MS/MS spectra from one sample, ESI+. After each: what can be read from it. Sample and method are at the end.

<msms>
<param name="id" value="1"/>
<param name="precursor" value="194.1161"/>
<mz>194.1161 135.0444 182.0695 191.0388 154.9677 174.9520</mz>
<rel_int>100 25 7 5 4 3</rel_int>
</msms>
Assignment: Best ion formula, uncertain: C11H16NO2+. This scan alone may not settle the call. Elutes at 10.9 min.
Fragment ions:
- m/z 135.0444 C8H7O2+ (loss of C3H9N)
- m/z 194.1161 C11H16NO2+ precursor

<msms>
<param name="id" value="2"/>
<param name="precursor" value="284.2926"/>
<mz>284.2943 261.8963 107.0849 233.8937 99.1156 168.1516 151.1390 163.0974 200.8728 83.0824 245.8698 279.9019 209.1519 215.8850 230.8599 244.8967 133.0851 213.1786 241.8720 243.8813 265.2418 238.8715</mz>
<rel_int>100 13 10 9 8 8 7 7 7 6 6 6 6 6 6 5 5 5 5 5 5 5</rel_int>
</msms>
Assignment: Best ion formula, uncertain: C18H38NO+. This scan alone may not settle the call. Elutes at 11.0 min.

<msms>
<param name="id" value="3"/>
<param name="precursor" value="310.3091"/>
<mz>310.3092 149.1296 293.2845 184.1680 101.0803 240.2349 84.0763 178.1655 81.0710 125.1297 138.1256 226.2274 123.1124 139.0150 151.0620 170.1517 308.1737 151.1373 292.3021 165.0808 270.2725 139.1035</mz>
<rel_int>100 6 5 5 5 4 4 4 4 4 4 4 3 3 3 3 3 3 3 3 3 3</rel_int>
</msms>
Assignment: Best ion formula, uncertain: C20H40NO+. Elutes at 11.1 min.

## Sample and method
Organism: Mus musculus
Mass spectrometer: maXis
Health: autism spectrum disorder model
Study: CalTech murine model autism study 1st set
